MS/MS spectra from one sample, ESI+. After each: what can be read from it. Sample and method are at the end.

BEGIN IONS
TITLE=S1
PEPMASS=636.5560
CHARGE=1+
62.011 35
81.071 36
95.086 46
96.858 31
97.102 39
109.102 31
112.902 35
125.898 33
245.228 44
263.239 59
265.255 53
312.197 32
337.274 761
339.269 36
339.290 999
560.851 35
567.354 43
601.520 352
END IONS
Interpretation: Best ion formula, uncertain: C39H74NO5+. The call may need more than this one scan. Retention time: 18.0 min.

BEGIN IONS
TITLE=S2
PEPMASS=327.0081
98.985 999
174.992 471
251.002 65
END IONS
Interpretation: Best ion formula, uncertain: C9H19Cl3O4P+. The call may need more than this one scan. Retention time: 18.5 min.

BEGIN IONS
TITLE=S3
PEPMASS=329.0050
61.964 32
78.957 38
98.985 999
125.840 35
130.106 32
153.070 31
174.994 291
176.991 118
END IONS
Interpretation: Best ion formula, uncertain: C9H19Cl3O4P+. The selected precursor is its M+2 isotope peak. Retention time: 17.8 min.

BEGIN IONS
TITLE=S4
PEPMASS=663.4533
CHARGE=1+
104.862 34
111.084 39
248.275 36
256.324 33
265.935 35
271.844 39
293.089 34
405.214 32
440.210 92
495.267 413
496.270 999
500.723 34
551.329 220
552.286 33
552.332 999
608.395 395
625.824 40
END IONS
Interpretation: [M+H]+ of C42H63O4P, probably Tris(2,4-di-tert-butylphenyl)phosphate, CC(C)(C)c1ccc(OP(=O)(Oc2ccc(C(C)(C)C)cc2C(C)(C)C)Oc2ccc(C(C)(C)C)cc2C(C)(C)C)c(C(C)(C)C)c1. Retention time: 18.4 min.

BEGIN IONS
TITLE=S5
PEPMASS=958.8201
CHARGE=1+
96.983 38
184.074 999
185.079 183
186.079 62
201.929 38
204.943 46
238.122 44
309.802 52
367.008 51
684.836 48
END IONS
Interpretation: Best ion formula, uncertain: C56H113NO8P+. Retention time: 16.9 min.

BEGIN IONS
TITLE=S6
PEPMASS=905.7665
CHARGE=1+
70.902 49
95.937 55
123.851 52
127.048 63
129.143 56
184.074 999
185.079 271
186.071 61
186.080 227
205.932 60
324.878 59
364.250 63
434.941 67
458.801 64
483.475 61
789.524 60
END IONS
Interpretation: Best ion formula, uncertain: C51H106N2O8P+. Retention time: 17.9 min.

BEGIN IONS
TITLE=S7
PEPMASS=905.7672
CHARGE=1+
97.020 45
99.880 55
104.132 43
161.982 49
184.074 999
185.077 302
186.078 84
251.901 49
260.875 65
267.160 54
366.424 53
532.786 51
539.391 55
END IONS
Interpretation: Tentatively the lipid PC 43:0 (C51H102NO8P, [M+NH4]+). Retention time: 18.3 min.
Peak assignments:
m/z 184.074 C9H12O4+•

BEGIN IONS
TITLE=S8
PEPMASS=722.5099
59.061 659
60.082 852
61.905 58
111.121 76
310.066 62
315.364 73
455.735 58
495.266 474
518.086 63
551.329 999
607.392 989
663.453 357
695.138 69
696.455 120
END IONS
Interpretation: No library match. Tentative formulas, best first: C43H68N3O6+ (score 0.10, explains 65%). Fragments with one fitting formula: 60.082 C3H10N+, 59.061 C2H7N2+. Retention time: 17.9 min.

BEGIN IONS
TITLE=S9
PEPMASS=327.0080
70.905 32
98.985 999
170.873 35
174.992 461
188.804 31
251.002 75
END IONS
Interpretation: Best ion formula, uncertain: C9H19Cl3O4P+. The call may need more than this one scan. Retention time: 17.5 min.

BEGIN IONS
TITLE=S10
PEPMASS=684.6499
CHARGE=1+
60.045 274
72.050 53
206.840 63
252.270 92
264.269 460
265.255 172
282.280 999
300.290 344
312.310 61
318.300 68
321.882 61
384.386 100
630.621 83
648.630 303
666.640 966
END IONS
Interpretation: Best ion formula, uncertain: C42H86NO5+. The call may need more than this one scan. Retention time: 18.7 min.

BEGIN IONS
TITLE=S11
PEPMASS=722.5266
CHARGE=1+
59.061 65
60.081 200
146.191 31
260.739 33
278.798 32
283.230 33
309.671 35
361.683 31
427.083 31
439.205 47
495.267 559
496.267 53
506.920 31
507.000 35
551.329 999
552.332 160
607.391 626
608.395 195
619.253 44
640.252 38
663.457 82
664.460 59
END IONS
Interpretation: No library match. No formula scored well. Fragments with one fitting formula: 60.081 C3H10N+, 59.061 C2H7N2+. Retention time: 17.9 min.

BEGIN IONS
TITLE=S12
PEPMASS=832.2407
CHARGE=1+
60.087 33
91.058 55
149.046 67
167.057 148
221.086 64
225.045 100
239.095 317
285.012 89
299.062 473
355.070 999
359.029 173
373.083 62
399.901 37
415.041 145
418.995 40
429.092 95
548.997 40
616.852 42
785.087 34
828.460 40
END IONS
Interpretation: Reads as siloxane background ion. Retention time: 18.7 min.

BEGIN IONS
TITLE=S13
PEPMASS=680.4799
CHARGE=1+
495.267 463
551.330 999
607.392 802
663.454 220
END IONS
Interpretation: Best ion formula, uncertain: C42H67NO4P+. A better scan would help confirm this. Retention time: 18.0 min.

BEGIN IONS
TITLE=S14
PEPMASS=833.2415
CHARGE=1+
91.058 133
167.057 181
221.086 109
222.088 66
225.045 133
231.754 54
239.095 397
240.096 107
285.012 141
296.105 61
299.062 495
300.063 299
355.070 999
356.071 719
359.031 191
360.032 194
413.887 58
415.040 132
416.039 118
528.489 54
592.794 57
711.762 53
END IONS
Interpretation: Reads as siloxane background ion. Retention time: 18.8 min.

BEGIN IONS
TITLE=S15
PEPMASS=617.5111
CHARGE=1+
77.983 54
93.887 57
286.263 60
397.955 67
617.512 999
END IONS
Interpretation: Reads as inorganic or metal-containing ion. Retention time: 18.4 min.

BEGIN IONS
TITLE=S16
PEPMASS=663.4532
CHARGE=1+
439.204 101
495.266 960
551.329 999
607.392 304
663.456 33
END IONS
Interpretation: The ion is C42H64O4P+. A better scan would help confirm this. Retention time: 18.0 min.

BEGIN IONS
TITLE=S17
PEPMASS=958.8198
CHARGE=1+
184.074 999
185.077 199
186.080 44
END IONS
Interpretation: Best ion formula, uncertain: C56H113NO8P+. Retention time: 17.5 min.

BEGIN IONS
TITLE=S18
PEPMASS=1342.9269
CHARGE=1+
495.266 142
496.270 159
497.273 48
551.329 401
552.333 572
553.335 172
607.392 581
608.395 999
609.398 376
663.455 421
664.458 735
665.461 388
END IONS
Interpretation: The ion is C84H130NO8P2+. Another ion of the same compound would help confirm this. Some main peaks are unassigned, so the spectrum may be mixed. Retention time: 17.8 min.

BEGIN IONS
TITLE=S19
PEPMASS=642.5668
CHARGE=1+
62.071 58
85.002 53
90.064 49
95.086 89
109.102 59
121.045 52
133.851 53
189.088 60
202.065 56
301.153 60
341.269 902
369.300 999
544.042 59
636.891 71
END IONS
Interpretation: The ion is C38H76NO6+. Retention time: 18.7 min.

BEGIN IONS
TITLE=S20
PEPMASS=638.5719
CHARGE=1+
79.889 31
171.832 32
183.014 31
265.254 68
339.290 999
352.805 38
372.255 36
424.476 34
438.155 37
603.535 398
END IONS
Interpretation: Best ion formula, uncertain: C39H76NO5+. The call may need more than this one scan. Retention time: 18.4 min.

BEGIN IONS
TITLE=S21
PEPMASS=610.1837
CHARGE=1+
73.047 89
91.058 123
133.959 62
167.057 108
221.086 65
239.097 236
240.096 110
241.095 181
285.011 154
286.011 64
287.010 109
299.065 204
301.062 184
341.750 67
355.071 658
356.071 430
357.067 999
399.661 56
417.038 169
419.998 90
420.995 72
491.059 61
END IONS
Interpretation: Reads as siloxane background ion. A better scan would help confirm this. Retention time: 17.9 min.

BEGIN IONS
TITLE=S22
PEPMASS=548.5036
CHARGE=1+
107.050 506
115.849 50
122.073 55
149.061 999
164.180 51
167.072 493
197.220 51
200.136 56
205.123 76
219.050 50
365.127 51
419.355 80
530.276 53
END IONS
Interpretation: Likely Irganox 1076, CCCCCCCCCCCCCCCCCCOC(=O)CCc1cc(C(C)(C)C)c(O)c(C(C)(C)C)c1 or a close isomer (C35H62O3, [M+NH4]+). Likely class: Fatty Acyls. Retention time: 18.4 min.
Structure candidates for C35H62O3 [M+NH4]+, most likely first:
Irganox 1076, CCCCCCCCCCCCCCCCCCOC(=O)CCc1cc(C(C)(C)C)c(O)c(C(C)(C)C)c1 0.70
octadecyl 3-(2,3-ditert-butyl-4-hydroxyphenyl)propanoate, CCCCCCCCCCCCCCCCCCOC(=O)CCc1ccc(O)c(C(C)(C)C)c1C(C)(C)C 0.05
other 0.25
Peak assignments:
m/z 419.355 C27H47O3+
m/z 167.072 C9H11O3+
m/z 149.061 C9H9O2+
m/z 107.050 C7H7O+

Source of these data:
Organism: Komagataella phaffii
Instrument: Q Exactive HF
Method: reverse phase C18 (HSS T3), positive mode, Q Exactive HF
Extract: lipid extract
Data set: Komagataella phaffii lipids RP 27min
